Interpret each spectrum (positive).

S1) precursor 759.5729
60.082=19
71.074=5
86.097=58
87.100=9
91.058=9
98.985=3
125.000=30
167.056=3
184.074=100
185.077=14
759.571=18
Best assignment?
Likely the lipid PC 34:2 (C42H80NO8P, [M+H]+). The selected precursor is its M+1 isotope peak. RT = 15.1 min

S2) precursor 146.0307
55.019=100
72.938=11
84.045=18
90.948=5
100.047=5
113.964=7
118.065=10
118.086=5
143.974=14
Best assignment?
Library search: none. Formula: undetermined. RT = 4.3 min

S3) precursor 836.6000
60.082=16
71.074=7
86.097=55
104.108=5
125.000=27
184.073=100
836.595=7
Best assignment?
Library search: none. Formula: undetermined. RT = 10.4 min

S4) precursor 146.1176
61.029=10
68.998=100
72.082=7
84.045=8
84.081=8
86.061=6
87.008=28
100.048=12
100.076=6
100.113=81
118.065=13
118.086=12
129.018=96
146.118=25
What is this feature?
Composition C7H16NO2+; not identified further. RT = 1.3 min

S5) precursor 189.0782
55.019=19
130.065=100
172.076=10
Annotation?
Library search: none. Formula: undetermined. RT = 6.1 min

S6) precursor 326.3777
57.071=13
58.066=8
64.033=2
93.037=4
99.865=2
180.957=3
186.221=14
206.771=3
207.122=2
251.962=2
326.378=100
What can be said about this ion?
Composition C22H48N+; not identified further. A better scan would help confirm this. RT = 11.3 min

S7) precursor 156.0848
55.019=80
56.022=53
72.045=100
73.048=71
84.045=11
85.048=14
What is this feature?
Likely N-N--Methylenebisacrylamide, C=CC(=O)NCNC(=O)C=C (C7H10N2O2, [M+H]+). The selected precursor is its M+1 isotope peak. RT = 4.3 min

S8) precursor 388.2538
85.108=5
86.097=7
89.060=100 = C4H9O2+
93.012=5
127.086=5
133.086=31 = C6H13O3+
369.288=5
371.226=79
388.253=25 = C16H38NO9+ (precursor)
What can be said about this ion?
Likely Octaethylene glycol, OCCOCCOCCOCCOCCOCCOCCOCCO (C16H34O9, [M+NH4]+). RT = 4.8 min.
Chance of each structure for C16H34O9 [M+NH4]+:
  0.90 Octaethylene glycol, OCCOCCOCCOCCOCCOCCOCCOCCO
  0.10 other

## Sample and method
Source: Mus musculus domesticus
MS platform: Q Exactive
Study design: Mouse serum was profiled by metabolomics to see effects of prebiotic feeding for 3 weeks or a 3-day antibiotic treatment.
Sample metadata: material: serum
Dataset: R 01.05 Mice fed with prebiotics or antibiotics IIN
Tags: Mice serum, antibiotics, prebiotics
